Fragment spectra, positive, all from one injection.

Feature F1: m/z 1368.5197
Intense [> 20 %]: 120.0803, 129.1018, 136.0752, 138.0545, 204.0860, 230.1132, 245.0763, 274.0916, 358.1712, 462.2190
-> By mass alone: 138.0545 C7H8NO2+, 136.0752 C8H10NO+, 129.1018 C6H13N2O+, 120.0803 C8H10N+. The spectrum may be mixed. Eluted at 469 s. CE 35.

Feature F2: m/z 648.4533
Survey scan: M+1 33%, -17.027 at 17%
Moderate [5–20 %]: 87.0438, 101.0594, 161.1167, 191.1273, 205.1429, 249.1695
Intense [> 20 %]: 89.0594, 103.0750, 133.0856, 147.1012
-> Likely formula C30H62O13 ([M+NH4]+, ion C30H66NO13+). Class: Organooxygen compounds. Eluted at 481 s. CE 35.
Assigned peaks: 249.1695 = C12H25O5+ | 205.1429 = C10H21O4+ | 191.1273 = C9H19O4+ | 161.1167 = C8H17O3+ | 147.1012 = C7H15O3+ | 133.0856 = C6H13O3+ | 103.0750 = C5H11O2+ | 101.0594 = C5H9O2+ | 89.0594 = C4H9O2+ | 87.0438 = C4H7O2+

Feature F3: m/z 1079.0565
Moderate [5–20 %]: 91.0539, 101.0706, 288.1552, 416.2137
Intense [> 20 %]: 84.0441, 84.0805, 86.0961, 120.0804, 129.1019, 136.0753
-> By mass alone: 136.0753 C8H10NO+, 129.1019 C6H13N2O+, 120.0804 C8H10N+, 101.0706 C4H9N2O+, 91.0539 C7H7+, 86.0961 C5H12N+, 84.0805 C5H10N+, 84.0441 C4H6NO+. The spectrum may be mixed. Eluted at 484 s. CE 35.

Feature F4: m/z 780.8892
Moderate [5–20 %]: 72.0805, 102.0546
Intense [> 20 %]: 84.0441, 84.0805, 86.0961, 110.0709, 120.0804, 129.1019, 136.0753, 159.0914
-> By mass alone: 159.0914 C10H11N2+, 136.0753 C8H10NO+, 129.1019 C6H13N2O+, 120.0804 C8H10N+, 110.0709 C5H8N3+, 102.0546 C4H8NO2+, 86.0961 C5H12N+, 84.0805 C5H10N+, 84.0441 C4H6NO+, 72.0805 C4H10N+. Eluted at 472 s. CE 35.

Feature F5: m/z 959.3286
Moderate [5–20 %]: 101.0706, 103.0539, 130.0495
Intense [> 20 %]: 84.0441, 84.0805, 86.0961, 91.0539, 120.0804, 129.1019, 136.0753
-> By mass alone: 136.0753 C8H10NO+, 130.0495 C5H8NO3+, 129.1019 C6H13N2O+, 120.0804 C8H10N+, 103.0539 C8H7+, 101.0706 C4H9N2O+, 91.0539 C7H7+, 86.0961 C5H12N+, 84.0805 C5H10N+, 84.0441 C4H6NO+. The spectrum may be mixed. Eluted at 488 s. CE 35.

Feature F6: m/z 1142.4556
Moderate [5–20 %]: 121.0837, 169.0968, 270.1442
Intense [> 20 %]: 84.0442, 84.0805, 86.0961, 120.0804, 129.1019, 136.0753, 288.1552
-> By mass alone: 169.0968 C8H13N2O2+, 136.0753 C8H10NO+, 129.1019 C6H13N2O+, 120.0804 C8H10N+, 86.0961 C5H12N+, 84.0805 C5H10N+, 84.0442 C4H6NO+. The spectrum may be mixed. Eluted at 486 s. CE 35.

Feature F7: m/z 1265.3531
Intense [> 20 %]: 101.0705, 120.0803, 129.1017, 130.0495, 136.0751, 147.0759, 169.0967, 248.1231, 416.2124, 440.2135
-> By mass alone: 169.0967 C8H13N2O2+, 147.0759 C5H11N2O3+, 136.0751 C8H10NO+, 130.0495 C5H8NO3+, 129.1017 C6H13N2O+, 120.0803 C8H10N+, 101.0705 C4H9N2O+. The spectrum may be mixed. Eluted at 475 s. CE 35.

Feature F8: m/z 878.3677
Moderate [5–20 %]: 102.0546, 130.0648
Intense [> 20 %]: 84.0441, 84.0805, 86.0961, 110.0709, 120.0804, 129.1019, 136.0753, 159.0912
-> By mass alone: 159.0912 C10H11N2+, 136.0753 C8H10NO+, 130.0648 C9H8N+, 129.1019 C6H13N2O+, 120.0804 C8H10N+, 110.0709 C5H8N3+, 102.0546 C4H8NO2+, 86.0961 C5H12N+, 84.0805 C5H10N+, 84.0441 C4H6NO+. Eluted at 472 s. CE 35.

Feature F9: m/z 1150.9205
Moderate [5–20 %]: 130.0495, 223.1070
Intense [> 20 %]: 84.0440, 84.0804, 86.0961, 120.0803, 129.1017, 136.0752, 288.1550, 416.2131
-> By mass alone: 136.0752 C8H10NO+, 130.0495 C5H8NO3+, 129.1017 C6H13N2O+, 120.0803 C8H10N+, 86.0961 C5H12N+, 84.0804 C5H10N+, 84.0440 C4H6NO+. The spectrum may be mixed. Eluted at 487 s. CE 35.

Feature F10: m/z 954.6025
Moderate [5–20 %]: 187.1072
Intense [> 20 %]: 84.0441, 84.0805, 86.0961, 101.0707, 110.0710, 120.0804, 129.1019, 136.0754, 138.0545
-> By mass alone: 138.0545 C7H8NO2+, 136.0754 C8H10NO+, 129.1019 C6H13N2O+, 120.0804 C8H10N+, 110.0710 C5H8N3+, 101.0707 C4H9N2O+, 86.0961 C5H12N+, 84.0805 C5H10N+, 84.0441 C4H6NO+. The spectrum may be mixed. Eluted at 477 s. CE 35.

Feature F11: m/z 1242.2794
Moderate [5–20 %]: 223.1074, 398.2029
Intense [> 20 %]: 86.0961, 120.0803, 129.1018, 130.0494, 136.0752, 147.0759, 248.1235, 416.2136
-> By mass alone: 147.0759 C5H11N2O3+, 136.0752 C8H10NO+, 130.0494 C5H8NO3+, 129.1018 C6H13N2O+, 120.0803 C8H10N+, 86.0961 C5H12N+. The spectrum may be mixed. Eluted at 487 s. CE 35.

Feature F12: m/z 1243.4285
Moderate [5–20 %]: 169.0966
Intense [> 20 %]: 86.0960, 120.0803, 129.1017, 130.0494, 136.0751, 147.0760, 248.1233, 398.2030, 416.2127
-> By mass alone: 169.0966 C8H13N2O2+, 147.0760 C5H11N2O3+, 136.0751 C8H10NO+, 130.0494 C5H8NO3+, 129.1017 C6H13N2O+, 120.0803 C8H10N+, 86.0960 C5H12N+. The spectrum may be mixed. Eluted at 484 s. CE 35.

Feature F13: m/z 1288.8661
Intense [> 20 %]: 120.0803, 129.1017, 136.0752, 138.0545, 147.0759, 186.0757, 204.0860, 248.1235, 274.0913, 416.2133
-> By mass alone: 147.0759 C5H11N2O3+, 138.0545 C7H8NO2+, 136.0752 C8H10NO+, 129.1017 C6H13N2O+, 120.0803 C8H10N+. Eluted at 482 s. CE 35.

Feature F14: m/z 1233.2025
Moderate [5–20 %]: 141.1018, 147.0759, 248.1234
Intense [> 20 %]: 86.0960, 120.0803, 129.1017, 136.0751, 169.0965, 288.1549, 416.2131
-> By mass alone: 169.0965 C8H13N2O2+, 147.0759 C5H11N2O3+, 141.1018 C7H13N2O+, 136.0751 C8H10NO+, 129.1017 C6H13N2O+, 120.0803 C8H10N+, 86.0960 C5H12N+. The spectrum may be mixed. Eluted at 486 s. CE 35.

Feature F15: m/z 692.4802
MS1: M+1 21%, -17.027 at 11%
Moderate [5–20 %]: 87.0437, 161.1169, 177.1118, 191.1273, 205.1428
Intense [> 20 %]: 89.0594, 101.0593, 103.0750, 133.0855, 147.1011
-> Likely formula C32H66O14 ([M+NH4]+, ion C32H70NO14+). Class: Organooxygen compounds. Eluted at 482 s. CE 35.
Assigned peaks: 205.1428 = C10H21O4+ | 191.1273 = C9H19O4+ | 177.1118 = C8H17O4+ | 161.1169 = C8H17O3+ | 147.1011 = C7H15O3+ | 133.0855 = C6H13O3+ | 103.0750 = C5H11O2+ | 101.0593 = C5H9O2+ | 89.0594 = C4H9O2+ | 87.0437 = C4H7O2+

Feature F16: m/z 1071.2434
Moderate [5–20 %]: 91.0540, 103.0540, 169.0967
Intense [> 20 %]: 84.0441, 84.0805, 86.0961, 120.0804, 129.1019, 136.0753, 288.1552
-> By mass alone: 169.0967 C8H13N2O2+, 136.0753 C8H10NO+, 129.1019 C6H13N2O+, 120.0804 C8H10N+, 103.0540 C8H7+, 91.0540 C7H7+, 86.0961 C5H12N+, 84.0805 C5H10N+, 84.0441 C4H6NO+. The spectrum may be mixed. Eluted at 485 s. CE 35.

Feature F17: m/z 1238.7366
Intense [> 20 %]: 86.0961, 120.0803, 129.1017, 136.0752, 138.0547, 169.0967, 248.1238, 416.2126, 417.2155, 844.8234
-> By mass alone: 169.0967 C8H13N2O2+, 138.0547 C7H8NO2+, 136.0752 C8H10NO+, 129.1017 C6H13N2O+, 120.0803 C8H10N+, 86.0961 C5H12N+. Eluted at 477 s. CE 35.

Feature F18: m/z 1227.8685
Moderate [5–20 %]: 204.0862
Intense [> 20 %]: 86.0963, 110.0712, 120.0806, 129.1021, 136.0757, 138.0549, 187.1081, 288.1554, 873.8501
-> By mass alone: 138.0549 C7H8NO2+, 136.0757 C8H10NO+, 129.1021 C6H13N2O+, 120.0806 C8H10N+, 110.0712 C5H8N3+, 86.0963 C5H12N+. Eluted at 482 s. CE 35.

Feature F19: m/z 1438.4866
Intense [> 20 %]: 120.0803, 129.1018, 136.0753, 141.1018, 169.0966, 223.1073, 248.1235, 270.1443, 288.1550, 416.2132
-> By mass alone: 169.0966 C8H13N2O2+, 141.1018 C7H13N2O+, 136.0753 C8H10NO+, 129.1018 C6H13N2O+, 120.0803 C8H10N+. The spectrum may be mixed. Eluted at 487 s. CE 35.

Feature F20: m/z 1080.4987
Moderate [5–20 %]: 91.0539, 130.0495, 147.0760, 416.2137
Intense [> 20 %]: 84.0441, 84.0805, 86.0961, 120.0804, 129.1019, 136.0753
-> By mass alone: 147.0760 C5H11N2O3+, 136.0753 C8H10NO+, 130.0495 C5H8NO3+, 129.1019 C6H13N2O+, 120.0804 C8H10N+, 91.0539 C7H7+, 86.0961 C5H12N+, 84.0805 C5H10N+, 84.0441 C4H6NO+. The spectrum may be mixed. Eluted at 483 s. CE 35.

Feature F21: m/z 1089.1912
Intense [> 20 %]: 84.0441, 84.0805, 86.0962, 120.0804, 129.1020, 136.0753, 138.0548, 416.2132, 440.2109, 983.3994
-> By mass alone: 138.0548 C7H8NO2+, 136.0753 C8H10NO+, 129.1020 C6H13N2O+, 120.0804 C8H10N+, 86.0962 C5H12N+, 84.0805 C5H10N+, 84.0441 C4H6NO+. The spectrum may be mixed. Eluted at 477 s. CE 35.

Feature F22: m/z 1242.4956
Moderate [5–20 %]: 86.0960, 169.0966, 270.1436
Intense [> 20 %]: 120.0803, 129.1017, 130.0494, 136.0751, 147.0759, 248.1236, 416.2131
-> By mass alone: 169.0966 C8H13N2O2+, 147.0759 C5H11N2O3+, 136.0751 C8H10NO+, 130.0494 C5H8NO3+, 129.1017 C6H13N2O+, 120.0803 C8H10N+, 86.0960 C5H12N+. The spectrum may be mixed. Eluted at 485 s. CE 35.

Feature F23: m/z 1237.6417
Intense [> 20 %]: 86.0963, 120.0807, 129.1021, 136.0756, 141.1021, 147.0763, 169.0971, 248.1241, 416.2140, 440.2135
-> By mass alone: 169.0971 C8H13N2O2+, 147.0763 C5H11N2O3+, 141.1021 C7H13N2O+, 136.0756 C8H10NO+, 129.1021 C6H13N2O+, 120.0807 C8H10N+, 86.0963 C5H12N+. The spectrum may be mixed. Eluted at 477 s. CE 35.

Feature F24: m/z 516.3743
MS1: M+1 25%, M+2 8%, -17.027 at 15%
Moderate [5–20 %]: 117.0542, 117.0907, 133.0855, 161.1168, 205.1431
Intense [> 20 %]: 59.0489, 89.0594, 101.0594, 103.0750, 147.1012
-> Ion formula probably C24H54NO10+. This spectrum alone may not be enough to confirm it. Eluted at 480 s. CE 35.
Assigned peaks: 205.1431 = C10H21O4+ | 161.1168 = C8H17O3+ | 147.1012 = C7H15O3+ | 133.0855 = C6H13O3+ | 117.0907 = C6H13O2+ | 117.0542 = C5H9O3+ | 103.0750 = C5H11O2+ | 101.0594 = C5H9O2+ | 89.0594 = C4H9O2+ | 59.0489 = C3H7O+

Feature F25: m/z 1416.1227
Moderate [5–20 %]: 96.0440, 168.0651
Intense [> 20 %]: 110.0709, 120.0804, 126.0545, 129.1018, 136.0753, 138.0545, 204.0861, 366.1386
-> By mass alone: 168.0651 C8H10NO3+, 138.0545 C7H8NO2+, 136.0753 C8H10NO+, 129.1018 C6H13N2O+, 126.0545 C6H8NO2+, 120.0804 C8H10N+, 110.0709 C5H8N3+, 96.0440 C5H6NO+. Eluted at 478 s. CE 35.

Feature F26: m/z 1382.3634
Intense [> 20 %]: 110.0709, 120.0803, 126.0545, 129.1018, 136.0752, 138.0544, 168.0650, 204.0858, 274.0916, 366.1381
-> By mass alone: 168.0650 C8H10NO3+, 138.0544 C7H8NO2+, 136.0752 C8H10NO+, 129.1018 C6H13N2O+, 126.0545 C6H8NO2+, 120.0803 C8H10N+, 110.0709 C5H8N3+. Eluted at 480 s. CE 35.

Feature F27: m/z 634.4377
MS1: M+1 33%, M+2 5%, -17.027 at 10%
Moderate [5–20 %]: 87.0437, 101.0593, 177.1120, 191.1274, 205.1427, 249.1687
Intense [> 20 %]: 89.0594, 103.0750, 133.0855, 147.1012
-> Likely formula C29H60O13 ([M+NH4]+, ion C29H64NO13+). Class: Organooxygen compounds. Eluted at 468 s. CE 35.
Structure candidates for C29H60O13 [M+NH4]+, most likely first: 13% CCCCOCCOCCOCCOCCOCCOCCOCCOCCOCCOCCOCCOCCOC | 87% none of these
Assigned peaks: 249.1687 = C12H25O5+ | 205.1427 = C10H21O4+ | 191.1274 = C9H19O4+ | 177.1120 = C8H17O4+ | 147.1012 = C7H15O3+ | 133.0855 = C6H13O3+ | 103.0750 = C5H11O2+ | 101.0593 = C5H9O2+ | 89.0594 = C4H9O2+ | 87.0437 = C4H7O2+

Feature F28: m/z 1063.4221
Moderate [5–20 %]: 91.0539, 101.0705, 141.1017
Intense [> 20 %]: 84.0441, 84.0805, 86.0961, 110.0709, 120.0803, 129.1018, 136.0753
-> By mass alone: 141.1017 C7H13N2O+, 136.0753 C8H10NO+, 129.1018 C6H13N2O+, 120.0803 C8H10N+, 110.0709 C5H8N3+, 101.0705 C4H9N2O+, 91.0539 C7H7+, 86.0961 C5H12N+, 84.0805 C5H10N+, 84.0441 C4H6NO+. Eluted at 472 s. CE 35.

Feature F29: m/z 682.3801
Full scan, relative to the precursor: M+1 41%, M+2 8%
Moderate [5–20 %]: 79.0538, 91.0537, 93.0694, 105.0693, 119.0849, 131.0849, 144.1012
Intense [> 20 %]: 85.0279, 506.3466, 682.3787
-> Likely formula C35H55NO12 ([M+H]+, ion C35H56NO12+). Eluted at 469 s. CE 35.
Assigned peaks: 682.3787 = C35H56NO12+ (precursor) | 506.3466 = C29H48NO6+ | 144.1012 = C7H14NO2+ | 131.0849 = C10H11+ | 119.0849 = C9H11+ | 105.0693 = C8H9+ | 93.0694 = C7H9+ | 91.0537 = C7H7+ | 85.0279 = C4H5O2+ | 79.0538 = C6H7+

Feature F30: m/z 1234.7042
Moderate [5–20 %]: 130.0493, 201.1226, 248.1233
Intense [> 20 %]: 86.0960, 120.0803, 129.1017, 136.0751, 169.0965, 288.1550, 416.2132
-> By mass alone: 169.0965 C8H13N2O2+, 136.0751 C8H10NO+, 130.0493 C5H8NO3+, 129.1017 C6H13N2O+, 120.0803 C8H10N+, 86.0960 C5H12N+. The spectrum may be mixed. Eluted at 484 s. CE 35.

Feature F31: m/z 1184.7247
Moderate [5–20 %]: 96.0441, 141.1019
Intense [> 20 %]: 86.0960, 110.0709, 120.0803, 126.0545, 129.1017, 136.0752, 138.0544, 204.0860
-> By mass alone: 141.1019 C7H13N2O+, 138.0544 C7H8NO2+, 136.0752 C8H10NO+, 129.1017 C6H13N2O+, 126.0545 C6H8NO2+, 120.0803 C8H10N+, 110.0709 C5H8N3+, 96.0441 C5H6NO+, 86.0960 C5H12N+. Eluted at 481 s. CE 35.

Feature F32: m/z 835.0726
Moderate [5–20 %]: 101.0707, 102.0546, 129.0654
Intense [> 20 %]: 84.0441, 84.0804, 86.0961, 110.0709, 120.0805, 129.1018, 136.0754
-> By mass alone: 136.0754 C8H10NO+, 129.1018 C6H13N2O+, 129.0654 C5H9N2O2+, 120.0805 C8H10N+, 110.0709 C5H8N3+, 102.0546 C4H8NO2+, 101.0707 C4H9N2O+, 86.0961 C5H12N+, 84.0804 C5H10N+, 84.0441 C4H6NO+. Eluted at 474 s. CE 35.

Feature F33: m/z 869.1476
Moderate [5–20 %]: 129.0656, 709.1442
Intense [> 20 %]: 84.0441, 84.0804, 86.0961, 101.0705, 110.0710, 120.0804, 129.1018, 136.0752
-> By mass alone: 136.0752 C8H10NO+, 129.1018 C6H13N2O+, 129.0656 C5H9N2O2+, 120.0804 C8H10N+, 110.0710 C5H8N3+, 101.0705 C4H9N2O+, 86.0961 C5H12N+, 84.0804 C5H10N+, 84.0441 C4H6NO+. The spectrum may be mixed. Eluted at 475 s. CE 35.

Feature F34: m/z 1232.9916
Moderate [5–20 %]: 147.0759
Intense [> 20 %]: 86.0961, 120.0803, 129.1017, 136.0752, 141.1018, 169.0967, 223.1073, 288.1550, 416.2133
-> By mass alone: 169.0967 C8H13N2O2+, 147.0759 C5H11N2O3+, 141.1018 C7H13N2O+, 136.0752 C8H10NO+, 129.1017 C6H13N2O+, 120.0803 C8H10N+, 86.0961 C5H12N+. The spectrum may be mixed. Eluted at 487 s. CE 35.

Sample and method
Organism: Homo sapiens
MS platform: Thermo Orbitrap Fusion Lumos Tribrid
Time: day 28 after CAR T infusion
Clinical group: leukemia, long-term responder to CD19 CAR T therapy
Treatment: CD19 CAR T cell therapy
Material: bone marrow serum
Method: reversed-phase positive
Run details: outcome: Long-term responders
Dataset: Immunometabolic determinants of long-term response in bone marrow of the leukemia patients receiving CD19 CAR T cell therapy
